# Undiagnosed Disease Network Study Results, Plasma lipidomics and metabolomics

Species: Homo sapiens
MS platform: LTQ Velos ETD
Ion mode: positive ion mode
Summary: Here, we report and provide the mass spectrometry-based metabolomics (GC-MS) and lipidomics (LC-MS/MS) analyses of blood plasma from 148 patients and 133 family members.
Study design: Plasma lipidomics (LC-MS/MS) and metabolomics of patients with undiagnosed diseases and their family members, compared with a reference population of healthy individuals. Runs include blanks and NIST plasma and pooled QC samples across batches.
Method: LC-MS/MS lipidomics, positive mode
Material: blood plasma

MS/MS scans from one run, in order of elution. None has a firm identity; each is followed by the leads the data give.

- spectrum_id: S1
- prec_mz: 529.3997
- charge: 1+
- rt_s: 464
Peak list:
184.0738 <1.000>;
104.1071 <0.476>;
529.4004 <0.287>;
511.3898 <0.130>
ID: Candidate ion formulas, none certain: C32H53N2O4+ (score 0.84, explains 89%); C25H58N2O7P+ (score 0.16, explains 100%). If right, neutral C32H52N2O4, [M+H]+. Assuming C32H53N2O4+: fragment formulas: 511.3898 C32H51N2O3+, 104.1071 C5H14NO+. Mass differences fit H2O to 511.3898.

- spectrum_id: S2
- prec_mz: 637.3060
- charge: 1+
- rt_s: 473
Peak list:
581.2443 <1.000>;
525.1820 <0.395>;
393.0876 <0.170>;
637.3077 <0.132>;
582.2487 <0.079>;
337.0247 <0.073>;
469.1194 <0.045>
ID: Tentative composition C33H51O8P2+.
Peak assignments: 637.3077 C33H51O8P2+ (precursor); 581.2443 C29H43O8P2+ (loss of C4H8); 525.1820 C25H35O8P2+; 469.1194 C21H27O8P2+; 393.0876 C15H23O8P2+; 337.0247 C11H15O8P2+
Structure candidates for C33H50O8P2 [M+H]+, most likely first: CC(C)(C)c1ccc(OP2(=O)OCC3(CO2)COP(=O)(Oc2ccc(C(C)(C)C)cc2C(C)(C)C)OC3)c(C(C)(C)C)c1 47%; not listed 53%

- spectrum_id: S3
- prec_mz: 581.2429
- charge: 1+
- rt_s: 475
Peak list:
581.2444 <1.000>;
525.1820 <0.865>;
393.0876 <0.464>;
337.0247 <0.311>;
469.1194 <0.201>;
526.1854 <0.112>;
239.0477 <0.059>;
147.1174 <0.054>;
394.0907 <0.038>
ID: Mass differences fit C4H8 to 525.1820. Fragments with one fitting formula: 147.1174 C11H15+.

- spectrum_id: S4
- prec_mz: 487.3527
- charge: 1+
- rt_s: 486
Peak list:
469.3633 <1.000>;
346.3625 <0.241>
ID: Tentative composition C29H47N2O4+. A better scan would help confirm this. Much of the strong signal is not assigned to this ion.

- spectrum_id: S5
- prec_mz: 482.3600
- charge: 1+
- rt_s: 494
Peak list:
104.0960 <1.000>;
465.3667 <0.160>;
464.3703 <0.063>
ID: Ion formula C24H53NO6P+; adduct and structure open. A better scan would help confirm this. Much of the strong signal is not assigned to this ion.

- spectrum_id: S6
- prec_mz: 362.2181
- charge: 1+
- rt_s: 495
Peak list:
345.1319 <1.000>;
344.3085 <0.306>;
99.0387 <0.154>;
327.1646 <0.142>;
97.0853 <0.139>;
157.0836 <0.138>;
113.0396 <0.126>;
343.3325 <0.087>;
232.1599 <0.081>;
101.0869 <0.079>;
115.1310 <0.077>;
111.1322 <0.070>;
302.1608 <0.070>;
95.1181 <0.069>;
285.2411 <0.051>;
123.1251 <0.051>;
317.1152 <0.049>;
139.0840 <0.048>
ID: Ion formula C17H32NO7+; adduct and structure open. A better scan would help confirm this.

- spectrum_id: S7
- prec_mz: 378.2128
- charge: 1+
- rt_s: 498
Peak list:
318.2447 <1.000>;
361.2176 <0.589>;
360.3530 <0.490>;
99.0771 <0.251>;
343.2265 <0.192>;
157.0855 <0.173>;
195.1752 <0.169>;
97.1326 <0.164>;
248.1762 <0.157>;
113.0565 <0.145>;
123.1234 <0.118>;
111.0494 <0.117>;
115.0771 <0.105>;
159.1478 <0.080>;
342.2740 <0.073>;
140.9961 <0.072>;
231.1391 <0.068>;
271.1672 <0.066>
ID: Tentative composition C17H32NO8+. A better scan would help confirm this.

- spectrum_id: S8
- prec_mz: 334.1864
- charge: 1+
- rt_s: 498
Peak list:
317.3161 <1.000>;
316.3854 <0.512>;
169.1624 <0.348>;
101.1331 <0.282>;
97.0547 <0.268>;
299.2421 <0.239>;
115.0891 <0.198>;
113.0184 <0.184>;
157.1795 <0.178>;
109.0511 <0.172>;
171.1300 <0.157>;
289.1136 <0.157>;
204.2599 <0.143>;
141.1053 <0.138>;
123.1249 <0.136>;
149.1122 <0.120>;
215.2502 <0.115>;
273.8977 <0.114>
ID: Fragments with one fitting formula: 109.0511 C4H5N4+, 101.1331 C7H17+.

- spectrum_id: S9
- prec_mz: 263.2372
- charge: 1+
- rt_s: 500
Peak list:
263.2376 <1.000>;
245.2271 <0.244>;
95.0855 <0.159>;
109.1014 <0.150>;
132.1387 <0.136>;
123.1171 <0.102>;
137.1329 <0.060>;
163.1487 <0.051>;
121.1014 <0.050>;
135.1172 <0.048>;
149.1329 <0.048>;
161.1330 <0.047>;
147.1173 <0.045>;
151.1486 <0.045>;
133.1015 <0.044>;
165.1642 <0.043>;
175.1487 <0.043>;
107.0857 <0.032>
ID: Tentative composition C18H31O+. A better scan would help confirm this.
Peak assignments: 263.2376 C18H31O+ (precursor); 245.2271 C18H29+ (loss of H2O); 175.1487 C13H19+ (loss of C5H12O); 165.1642 C12H21+ (loss of C6H10O); 163.1487 C12H19+; 161.1330 C12H17+; 151.1486 C11H19+; 149.1329 C11H17+; 147.1173 C11H15+; 137.1329 C10H17+; 135.1172 C10H15+; 133.1015 C10H13+; 123.1171 C9H15+; 121.1014 C9H13+; 109.1014 C8H13+; 107.0857 C8H11+; 95.0855 C7H11+

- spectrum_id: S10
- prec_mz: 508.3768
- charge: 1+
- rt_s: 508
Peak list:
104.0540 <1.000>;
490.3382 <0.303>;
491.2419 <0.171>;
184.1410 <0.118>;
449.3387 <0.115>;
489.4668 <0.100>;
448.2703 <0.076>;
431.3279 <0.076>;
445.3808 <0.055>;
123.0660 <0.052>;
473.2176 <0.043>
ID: Tentative composition C26H55NO6P+.

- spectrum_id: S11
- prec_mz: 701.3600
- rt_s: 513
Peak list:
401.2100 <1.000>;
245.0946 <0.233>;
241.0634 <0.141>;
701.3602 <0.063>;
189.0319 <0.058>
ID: Tentative composition C35H59O10P2+.
Peak assignments: 701.3602 C35H59O10P2+ (precursor); 401.2100 C20H34O6P+; 245.0946 C11H18O4P+; 241.0634 C11H14O4P+; 189.0319 C7H10O4P+

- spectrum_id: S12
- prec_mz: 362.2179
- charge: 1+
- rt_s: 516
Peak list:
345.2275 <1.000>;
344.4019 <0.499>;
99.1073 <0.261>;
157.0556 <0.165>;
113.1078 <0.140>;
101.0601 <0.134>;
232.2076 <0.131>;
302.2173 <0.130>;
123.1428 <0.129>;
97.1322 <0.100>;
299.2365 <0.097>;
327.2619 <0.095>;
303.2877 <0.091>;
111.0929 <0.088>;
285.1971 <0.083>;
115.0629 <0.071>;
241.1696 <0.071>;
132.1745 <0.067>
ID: Ion formula C17H32NO7+; adduct and structure open. A better scan would help confirm this.

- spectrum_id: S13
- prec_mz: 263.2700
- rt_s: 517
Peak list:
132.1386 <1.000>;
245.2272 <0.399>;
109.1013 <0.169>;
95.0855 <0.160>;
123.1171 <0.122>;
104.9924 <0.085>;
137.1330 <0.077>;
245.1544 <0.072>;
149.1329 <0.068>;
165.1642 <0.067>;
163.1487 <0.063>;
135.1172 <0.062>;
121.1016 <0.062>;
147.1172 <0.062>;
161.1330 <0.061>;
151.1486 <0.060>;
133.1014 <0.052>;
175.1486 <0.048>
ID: Tentative composition C14H35N2O2+.
Peak assignments: 137.1330 C10H17+; 135.1172 C10H15+; 132.1386 C7H18NO+; 123.1171 C9H15+; 121.1016 C9H13+; 109.1013 C8H13+; 95.0855 C7H11+

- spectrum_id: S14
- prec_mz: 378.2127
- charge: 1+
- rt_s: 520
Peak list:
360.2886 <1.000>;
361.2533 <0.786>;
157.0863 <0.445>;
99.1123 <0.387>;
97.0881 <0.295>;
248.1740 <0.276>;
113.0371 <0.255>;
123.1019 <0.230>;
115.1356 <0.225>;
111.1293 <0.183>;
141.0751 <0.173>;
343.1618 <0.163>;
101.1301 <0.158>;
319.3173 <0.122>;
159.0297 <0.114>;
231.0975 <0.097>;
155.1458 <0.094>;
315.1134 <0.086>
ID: Fragments with one fitting formula: 157.0863 C8H13O3+.

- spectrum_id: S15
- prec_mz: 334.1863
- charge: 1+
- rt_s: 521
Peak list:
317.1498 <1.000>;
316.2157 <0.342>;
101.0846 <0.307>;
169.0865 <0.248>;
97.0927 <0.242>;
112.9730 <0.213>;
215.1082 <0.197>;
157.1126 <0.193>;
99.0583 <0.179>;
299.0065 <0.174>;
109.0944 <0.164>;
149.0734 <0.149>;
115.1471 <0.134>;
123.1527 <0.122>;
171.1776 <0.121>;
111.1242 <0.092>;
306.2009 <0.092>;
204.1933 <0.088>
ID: Ion formula C15H28NO7+; adduct and structure open. A better scan would help confirm this.

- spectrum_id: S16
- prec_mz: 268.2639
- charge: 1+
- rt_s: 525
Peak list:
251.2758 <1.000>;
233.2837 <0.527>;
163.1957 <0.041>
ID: Ion formula C17H34NO+; adduct and structure open. A better scan would help confirm this. Much of the strong signal is not assigned to this ion.

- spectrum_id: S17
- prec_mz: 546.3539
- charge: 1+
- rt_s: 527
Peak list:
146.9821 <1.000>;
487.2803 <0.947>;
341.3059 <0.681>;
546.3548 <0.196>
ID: Likely the lipid LPC 18:0 (C26H54NO7P, [M+Na]+).
Peak assignments: 546.3548 C26H54NNaO7P+ (precursor); 487.2803 C23H45NaO7P+ (loss of C3H9N); 341.3059 C21H41O3+; 146.9821 C2H5NaO4P+

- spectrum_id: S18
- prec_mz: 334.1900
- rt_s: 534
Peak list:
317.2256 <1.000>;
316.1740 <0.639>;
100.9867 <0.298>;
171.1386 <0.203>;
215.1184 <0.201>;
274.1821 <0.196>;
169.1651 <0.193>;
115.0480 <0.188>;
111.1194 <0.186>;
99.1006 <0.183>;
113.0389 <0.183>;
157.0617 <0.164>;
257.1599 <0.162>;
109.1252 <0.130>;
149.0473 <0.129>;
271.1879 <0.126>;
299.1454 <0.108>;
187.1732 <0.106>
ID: Fragments with one fitting formula: 171.1386 C10H19O2+, 113.0389 C9H5+.

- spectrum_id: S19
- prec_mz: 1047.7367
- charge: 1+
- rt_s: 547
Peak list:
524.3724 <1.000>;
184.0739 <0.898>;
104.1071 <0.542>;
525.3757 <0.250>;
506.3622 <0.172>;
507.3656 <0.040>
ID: Ion formula C52H109N2O14P2+; adduct and structure open.
Peak assignments: 184.0739 C5H15NO4P+; 104.1071 C5H14NO+

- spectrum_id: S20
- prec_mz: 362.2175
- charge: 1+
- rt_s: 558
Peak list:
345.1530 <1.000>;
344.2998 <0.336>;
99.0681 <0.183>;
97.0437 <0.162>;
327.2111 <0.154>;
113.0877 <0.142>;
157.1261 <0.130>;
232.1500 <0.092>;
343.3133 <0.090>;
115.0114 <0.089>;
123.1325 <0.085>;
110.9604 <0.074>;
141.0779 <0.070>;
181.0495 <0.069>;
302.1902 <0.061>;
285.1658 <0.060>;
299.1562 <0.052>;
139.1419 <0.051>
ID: Ion formula C17H32NO7+; adduct and structure open. A better scan would help confirm this.

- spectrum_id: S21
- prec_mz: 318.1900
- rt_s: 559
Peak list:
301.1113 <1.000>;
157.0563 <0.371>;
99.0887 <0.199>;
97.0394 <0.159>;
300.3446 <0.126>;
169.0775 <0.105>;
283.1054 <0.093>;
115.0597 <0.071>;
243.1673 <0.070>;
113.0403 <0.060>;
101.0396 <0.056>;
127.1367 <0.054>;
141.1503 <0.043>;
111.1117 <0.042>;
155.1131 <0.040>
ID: Ion formula C15H28NO6+; adduct and structure open. A better scan would help confirm this. Much of the strong signal is not assigned to this ion.

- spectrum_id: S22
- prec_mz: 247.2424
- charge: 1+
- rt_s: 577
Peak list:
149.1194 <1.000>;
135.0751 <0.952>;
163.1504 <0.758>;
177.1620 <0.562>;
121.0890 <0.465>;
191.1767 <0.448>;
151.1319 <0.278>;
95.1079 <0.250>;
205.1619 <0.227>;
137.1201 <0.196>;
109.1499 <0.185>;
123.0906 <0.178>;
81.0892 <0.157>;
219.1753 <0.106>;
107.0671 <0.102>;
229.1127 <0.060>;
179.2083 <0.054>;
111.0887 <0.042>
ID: Ion formula C18H31+; adduct and structure open. A better scan would help confirm this. Much of the strong signal is not assigned to this ion.

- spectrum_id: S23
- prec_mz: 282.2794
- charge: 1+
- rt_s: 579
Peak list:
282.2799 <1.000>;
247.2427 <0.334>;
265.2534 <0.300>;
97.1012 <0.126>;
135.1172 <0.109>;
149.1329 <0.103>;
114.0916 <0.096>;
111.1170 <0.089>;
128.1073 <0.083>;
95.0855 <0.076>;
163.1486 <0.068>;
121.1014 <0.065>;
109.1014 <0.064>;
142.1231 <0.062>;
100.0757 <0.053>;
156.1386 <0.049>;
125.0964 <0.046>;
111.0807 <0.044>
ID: A weak lead: FA 18:1 amide, C18H35NO, [M+H]+.
Peak assignments: 282.2799 C18H36NO+ (precursor); 265.2534 C18H33O+ (loss of NH3); 247.2427 C18H31+ (loss of H2O + NH3); 156.1386 C9H18NO+; 149.1329 C11H17+; 142.1231 C8H16NO+; 135.1172 C10H15+; 128.1073 C7H14NO+; 125.0964 C8H13O+; 121.1014 C9H13+; 114.0916 C6H12NO+; 111.1170 C8H15+; 111.0807 C7H11O+; 109.1014 C8H13+; 100.0757 C5H10NO+; 97.1012 C7H13+; 95.0855 C7H11+

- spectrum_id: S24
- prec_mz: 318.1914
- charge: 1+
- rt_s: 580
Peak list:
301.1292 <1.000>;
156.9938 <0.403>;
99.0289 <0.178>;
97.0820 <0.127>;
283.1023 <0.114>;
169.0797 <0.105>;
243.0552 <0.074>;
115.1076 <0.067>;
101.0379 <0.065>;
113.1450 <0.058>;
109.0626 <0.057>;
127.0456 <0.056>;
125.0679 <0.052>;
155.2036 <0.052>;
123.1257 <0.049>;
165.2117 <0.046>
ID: Ion formula C15H28NO6+; adduct and structure open. A better scan would help confirm this. Much of the strong signal is not assigned to this ion.

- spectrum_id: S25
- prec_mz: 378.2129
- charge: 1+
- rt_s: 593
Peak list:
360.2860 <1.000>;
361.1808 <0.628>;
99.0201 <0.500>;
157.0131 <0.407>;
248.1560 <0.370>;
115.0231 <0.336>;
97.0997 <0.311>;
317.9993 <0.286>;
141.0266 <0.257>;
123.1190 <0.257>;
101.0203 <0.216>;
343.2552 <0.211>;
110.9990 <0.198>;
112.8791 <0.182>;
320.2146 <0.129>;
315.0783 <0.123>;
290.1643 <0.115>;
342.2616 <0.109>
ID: Tentative composition C17H32NO8+. A better scan would help confirm this.
